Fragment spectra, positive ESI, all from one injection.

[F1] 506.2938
{59.049/10 C3H7O+, 67.054/9 C5H7+, 81.071/10 C6H9+, 83.049/10 C5H7O+, 93.070/10 C7H9+, 95.085/11 C7H11+, 97.101/18 C7H13+, 99.044/11 C5H7O2+, 107.085/15 C8H11+, 109.065/10 C7H9O+, 109.101/12 C8H13+, 121.101/22 C9H13+, 125.096/39, 127.112/9 C8H15O+, 133.103/9, 139.112/10 C9H15O+, 149.096/12 C10H13O+, 153.091/9 C9H13O2+, 163.111/18 C11H15O+, 189.112/34 C9H17O4+, 227.127/73 C12H19O4+, 228.131/11, 245.138/100 C12H21O5+, 246.141/13, 251.125/32, 301.163/20 C15H25O6+, 471.259/30 C24H39O9+ loss of H2O + NH3, 472.261/9}
Call: Best ion formula, uncertain: C24H44NO10+. RT 3.9 min.

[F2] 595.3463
{59.050/13 C3H7O+, 81.070/12 C6H9+, 89.060/18 C4H9O2+, 95.050/14 C6H7O+, 95.086/13 C7H11+, 99.045/18 C5H7O2+, 107.086/17 C8H11+, 109.066/17 C7H9O+, 123.043/14 C7H7O2+, 123.082/19, 125.096/22, 133.103/12, 137.060/23 C8H9O2+, 143.108/14, 153.092/14, 165.091/15 C10H13O2+, 167.070/27 C9H11O3+, 167.107/13 C10H15O2+, 181.052/12, 191.073/13, 193.123/14 C12H17O2+, 335.186/17 C19H27O5+, 379.208/32, 421.226/15, 437.258/16, 453.255/14, 479.271/18, 595.345/100 C32H51O10+ (precursor)}
Call: Best ion formula, uncertain: C32H51O10+. Another ion of the same compound would help confirm this. RT 3.9 min.

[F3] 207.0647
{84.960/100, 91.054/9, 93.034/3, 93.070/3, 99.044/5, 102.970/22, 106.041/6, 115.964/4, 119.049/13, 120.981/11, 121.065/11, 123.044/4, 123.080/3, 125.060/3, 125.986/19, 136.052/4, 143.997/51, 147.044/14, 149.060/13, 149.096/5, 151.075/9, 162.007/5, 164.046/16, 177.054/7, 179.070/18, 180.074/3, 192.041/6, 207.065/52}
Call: Best ion formula, uncertain: C11H11O4+. Much of the strong signal is not assigned to this ion. RT 3.9 min.

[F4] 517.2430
{59.049/25 C3H7O+, 81.033/35 C5H5O+, 95.049/100 C6H7O+, 99.044/24 C5H7O2+, 107.085/33 C8H11+, 109.065/27 C7H9O+, 119.085/28 C9H11+, 121.065/21 C8H9O+, 121.101/25 C9H13+, 123.080/25, 125.096/26, 133.101/26 C10H13+, 135.081/23 C9H11O+, 135.117/28 C10H15+, 137.096/23 C9H13O+, 147.080/22 C10H11O+, 149.096/22 C10H13O+, 157.101/26 C12H13+, 159.080/24 C11H11O+, 161.096/23 C11H13O+, 173.096/26 C12H13O+, 177.091/23 C11H13O2+, 185.096/83 C13H13O+, 187.114/25, 199.112/37 C14H15O+, 237.127/26 C17H17O+, 245.116/53 C15H17O3+, 351.194/24 C23H27O3+}
Call: Ion C28H37O9+, likely [M+H]+ of C28H36O9; structure open. RT 3.9 min.

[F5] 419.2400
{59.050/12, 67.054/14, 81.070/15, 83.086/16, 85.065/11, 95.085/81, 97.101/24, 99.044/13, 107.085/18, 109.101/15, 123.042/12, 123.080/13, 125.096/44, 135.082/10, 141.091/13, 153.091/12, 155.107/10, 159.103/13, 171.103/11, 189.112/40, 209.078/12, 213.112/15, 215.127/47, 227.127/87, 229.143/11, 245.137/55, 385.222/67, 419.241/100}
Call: Fragments with one fitting formula: 109.101 C8H13+, 107.085 C8H11+, 97.101 C7H13+, 95.085 C7H11+, 83.086 C6H11+, 81.070 C6H9+, 67.054 C5H7+, 59.050 C3H7O+. RT 3.9 min.

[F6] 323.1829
{71.086/20 C5H11+, 81.070/36 C6H9+, 85.065/26 C5H9O+, 93.070/28 C7H9+, 95.050/22 C6H7O+, 95.085/39 C7H11+, 99.044/30 C5H7O2+, 107.049/28 C7H7O+, 107.085/38 C8H11+, 109.065/32 C7H9O+, 109.101/27 C8H13+, 111.081/20 C7H11O+, 119.087/25 C9H11+, 123.080/40, 125.096/40, 133.103/21, 135.080/37 C9H11O+, 137.098/23, 139.077/21, 145.103/22, 149.098/22, 151.077/20, 153.091/38 C9H13O2+, 161.098/23, 165.093/22, 221.120/21, 289.183/21, 323.188/100 C18H27O5+ (precursor)}
Call: Best ion formula, uncertain: C18H27O5+. A better scan would help confirm this. RT 3.9 min.

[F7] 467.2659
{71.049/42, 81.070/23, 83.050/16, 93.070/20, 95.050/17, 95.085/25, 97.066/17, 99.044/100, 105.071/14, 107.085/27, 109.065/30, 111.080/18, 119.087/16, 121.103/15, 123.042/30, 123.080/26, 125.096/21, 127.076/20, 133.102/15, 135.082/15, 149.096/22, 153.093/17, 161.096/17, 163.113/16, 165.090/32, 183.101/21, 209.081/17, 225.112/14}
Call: Formula candidates: C25H39O8+, score 0.22. Fragments with one fitting formula: 107.085 C8H11+, 105.071 C8H9+, 97.066 C6H9O+, 95.085 C7H11+, 95.050 C6H7O+, 93.070 C7H9+, 83.050 C5H7O+, 81.070 C6H9+. RT 3.9 min.

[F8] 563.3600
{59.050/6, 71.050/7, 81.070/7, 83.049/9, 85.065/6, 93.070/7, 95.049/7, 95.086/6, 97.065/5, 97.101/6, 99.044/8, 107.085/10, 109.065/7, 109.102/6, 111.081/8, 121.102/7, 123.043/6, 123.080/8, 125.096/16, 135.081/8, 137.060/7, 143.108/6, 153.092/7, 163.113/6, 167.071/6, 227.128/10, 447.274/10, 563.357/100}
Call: Formula candidates: C32H51O8+, score 0.22. Fragments with one fitting formula: 163.113 C11H15O+, 143.108 C8H15O2+, 121.102 C9H13+, 109.102 C8H13+, 107.085 C8H11+, 97.101 C7H13+, 95.086 C7H11+, 93.070 C7H9+, 81.070 C6H9+, 59.050 C3H7O+. RT 3.9 min.

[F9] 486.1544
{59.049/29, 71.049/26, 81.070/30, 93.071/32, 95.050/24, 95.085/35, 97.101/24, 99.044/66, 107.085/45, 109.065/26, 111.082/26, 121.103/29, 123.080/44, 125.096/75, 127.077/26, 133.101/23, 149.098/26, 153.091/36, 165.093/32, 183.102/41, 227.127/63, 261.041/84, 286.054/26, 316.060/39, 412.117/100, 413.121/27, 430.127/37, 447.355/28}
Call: Fragments with one fitting formula: 133.101 C10H13+, 111.082 C7H11O+, 107.085 C8H11+, 97.101 C7H13+, 95.085 C7H11+, 95.050 C6H7O+, 93.071 C7H9+, 81.070 C6H9+, 59.049 C3H7O+. RT 3.9 min.

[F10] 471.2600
{67.054/17 C5H7+, 81.070/22 C6H9+, 93.070/25 C7H9+, 95.085/21 C7H11+, 97.101/51 C7H13+, 99.044/24 C5H7O2+, 107.085/34 C8H11+, 109.065/19 C7H9O+, 109.101/22 C8H13+, 111.044/23 C6H7O2+, 121.101/38 C9H13+, 123.080/21, 125.096/67, 135.117/21 C10H15+, 139.112/18 C9H15O+, 145.101/22 C11H13+, 149.096/18 C10H13O+, 163.111/40 C11H15O+, 181.122/32 C11H17O2+, 189.115/28, 191.107/30 C12H15O2+, 209.117/20 C12H17O3+, 227.127/100 C12H19O4+, 245.069/34, 245.138/25 C12H21O5+, 301.100/19, 447.347/18, 471.266/36}
Call: Best ion formula, uncertain: C24H39O9+. RT 4.0 min.

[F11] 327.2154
{55.055/26 C4H7+, 71.086/41 C5H11+, 81.070/38 C6H9+, 83.085/36 C6H11+, 93.070/39 C7H9+, 95.049/39 C6H7O+, 95.085/52 C7H11+, 97.065/23 C6H9O+, 97.101/46 C7H13+, 99.080/40 C6H11O+, 107.085/42 C8H11+, 109.101/35 C8H13+, 111.080/23 C7H11O+, 119.087/27, 121.103/33, 123.080/31, 125.096/64, 147.117/23 C11H15+, 149.096/29 C10H13O+, 153.091/28 C9H13O2+, 155.107/27 C9H15O2+, 163.112/43 C11H15O+, 193.122/45 C12H17O2+, 211.133/46 C12H19O3+, 275.204/27, 291.194/31 C18H27O3+ loss of 2 H2O, 293.178/54, 293.215/100}
Call: Best ion formula, uncertain: C18H31O5+. RT 4.0 min.

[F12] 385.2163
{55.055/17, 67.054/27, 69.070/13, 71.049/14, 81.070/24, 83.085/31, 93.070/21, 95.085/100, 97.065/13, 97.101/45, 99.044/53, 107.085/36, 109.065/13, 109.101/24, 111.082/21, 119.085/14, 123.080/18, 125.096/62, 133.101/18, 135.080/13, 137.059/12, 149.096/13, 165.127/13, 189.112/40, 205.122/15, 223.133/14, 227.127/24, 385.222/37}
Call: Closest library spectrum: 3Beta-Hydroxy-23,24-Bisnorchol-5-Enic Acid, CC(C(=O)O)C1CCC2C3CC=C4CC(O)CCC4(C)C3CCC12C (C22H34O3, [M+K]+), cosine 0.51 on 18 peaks; too weak to name it. Formula candidates: C19H33N2O4S+, score 0.11. Fragments with one fitting formula: 133.101 C10H13+, 119.085 C9H11+, 111.082 C7H11O+, 109.101 C8H13+, 107.085 C8H11+, 97.101 C7H13+, 95.085 C7H11+, 93.070 C7H9+, 83.085 C6H11+, 81.070 C6H9+, 69.070 C5H9+, 67.054 C5H7+, 55.055 C4H7+. RT 4.0 min.

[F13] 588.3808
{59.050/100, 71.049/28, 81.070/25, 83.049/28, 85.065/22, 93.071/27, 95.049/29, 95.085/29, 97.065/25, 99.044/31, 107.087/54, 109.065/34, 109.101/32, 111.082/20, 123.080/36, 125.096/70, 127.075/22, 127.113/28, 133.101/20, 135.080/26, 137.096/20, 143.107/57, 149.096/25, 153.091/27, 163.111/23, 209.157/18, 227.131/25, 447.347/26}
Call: Formula candidates: C34H55NO5P+, score 0.09. Fragments with one fitting formula: 133.101 C10H13+, 111.082 C7H11O+, 109.101 C8H13+, 107.087 C8H11+, 95.085 C7H11+, 93.071 C7H9+, 81.070 C6H9+, 59.050 C3H7O+. RT 4.0 min.

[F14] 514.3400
{59.049/56 C3H7O+, 71.049/36 C4H7O+, 81.070/38 C6H9+, 83.049/38 C5H7O+, 85.065/33 C5H9O+, 93.070/52 C7H9+, 95.050/48 C6H7O+, 95.085/43 C7H11+, 97.065/38 C6H9O+, 99.044/100 C5H7O2+, 107.087/74 C8H11+, 109.065/51 C7H9O+, 109.101/39 C8H13+, 121.103/36, 123.080/56, 125.096/93, 127.075/43 C7H11O2+, 127.113/33, 133.103/38, 137.098/38, 143.107/61 C8H15O2+, 149.096/40 C10H13O+, 153.091/49 C9H13O2+, 163.111/35 C11H15O+, 165.091/36 C10H13O2+, 167.107/34 C10H15O2+, 183.101/61 C10H15O3+, 447.347/34}
Call: Best ion formula, uncertain: C27H48NO8+. RT 4.0 min.

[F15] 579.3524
{59.050/11 C3H7O+, 71.050/7 C4H7O+, 81.070/7 C6H9+, 93.070/9 C7H9+, 95.049/8 C6H7O+, 95.086/9 C7H11+, 99.044/11 C5H7O2+, 107.086/10 C8H11+, 109.065/7 C7H9O+, 121.102/8 C9H13+, 123.043/8 C7H7O2+, 123.081/8, 125.096/15, 133.102/7 C10H13+, 151.076/6 C9H11O2+, 165.091/9 C10H13O2+, 167.071/8 C9H11O3+, 207.102/7 C12H15O3+, 267.159/8 C15H23O4+, 337.202/7 C19H29O5+, 353.197/7 C19H29O6+, 363.218/8 C21H31O5+, 379.212/8 C21H31O6+, 437.251/11 C24H37O7+, 463.267/18 C26H39O7+, 464.273/7, 521.308/11 C29H45O8+ loss of C3H6O, 579.353/100 C32H51O9+ (precursor)}
Call: Best ion formula, uncertain: C32H51O9+. RT 4.0 min.

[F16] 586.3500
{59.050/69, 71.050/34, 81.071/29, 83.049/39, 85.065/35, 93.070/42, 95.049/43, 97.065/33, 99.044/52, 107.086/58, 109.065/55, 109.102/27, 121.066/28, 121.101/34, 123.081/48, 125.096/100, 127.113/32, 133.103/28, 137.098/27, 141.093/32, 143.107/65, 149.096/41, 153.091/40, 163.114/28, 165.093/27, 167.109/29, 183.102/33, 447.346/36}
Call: Formula candidates: C30H53NO8P+, score 0.21. Fragments with one fitting formula: 121.101 C9H13+, 109.102 C8H13+, 107.086 C8H11+, 93.070 C7H9+, 81.071 C6H9+, 71.050 C4H7O+, 59.050 C3H7O+. RT 4.0 min.

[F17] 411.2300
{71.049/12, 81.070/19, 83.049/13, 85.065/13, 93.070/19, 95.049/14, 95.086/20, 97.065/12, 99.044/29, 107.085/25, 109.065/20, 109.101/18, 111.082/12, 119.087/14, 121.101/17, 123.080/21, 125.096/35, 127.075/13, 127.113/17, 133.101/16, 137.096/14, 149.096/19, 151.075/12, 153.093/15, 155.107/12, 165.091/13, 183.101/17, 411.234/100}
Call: Fragments with one fitting formula: 133.101 C10H13+, 121.101 C9H13+, 109.101 C8H13+, 107.085 C8H11+, 95.086 C7H11+, 93.070 C7H9+, 81.070 C6H9+. RT 4.0 min.

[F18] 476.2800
{59.050/100 C3H7O+, 71.049/49 C4H7O+, 81.070/39 C6H9+, 83.049/31 C5H7O+, 85.065/39 C5H9O+, 93.070/39 C7H9+, 95.049/33 C6H7O+, 95.086/38 C7H11+, 97.065/33 C6H9O+, 97.102/27 C7H13+, 99.044/61 C5H7O2+, 107.085/63 C8H11+, 109.066/37 C7H9O+, 109.101/39 C8H13+, 111.081/27 C7H11O+, 119.086/35 C9H11+, 121.101/34 C9H13+, 123.081/45, 125.096/84, 133.101/49 C10H13+, 135.082/26, 137.098/26, 143.108/40, 149.096/33 C10H13O+, 151.114/25, 163.114/27, 299.153/25, 441.249/51 C23H37O8+ loss of H2O + NH3}
Call: Best ion formula, uncertain: C23H42NO9+. RT 4.0 min.

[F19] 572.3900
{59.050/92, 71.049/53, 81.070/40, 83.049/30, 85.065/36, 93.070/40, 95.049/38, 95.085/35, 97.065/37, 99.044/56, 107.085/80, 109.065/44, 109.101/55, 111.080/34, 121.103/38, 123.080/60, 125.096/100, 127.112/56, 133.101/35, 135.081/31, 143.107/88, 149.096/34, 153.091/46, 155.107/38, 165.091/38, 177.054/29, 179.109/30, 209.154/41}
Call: Formula candidates: C29H54N3O8+, score 0.13. Fragments with one fitting formula: 133.101 C10H13+, 109.101 C8H13+, 107.085 C8H11+, 95.085 C7H11+, 93.070 C7H9+, 81.070 C6H9+, 59.050 C3H7O+. RT 4.0 min.

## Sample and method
Sample origin: Homo sapiens
MS platform: Q Exactive
Preparation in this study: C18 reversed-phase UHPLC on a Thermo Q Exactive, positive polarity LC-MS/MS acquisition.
Material: feces
Method: C18 RP-UHPLC, positive mode, Q Exactive
Project: ONR HumanStudy
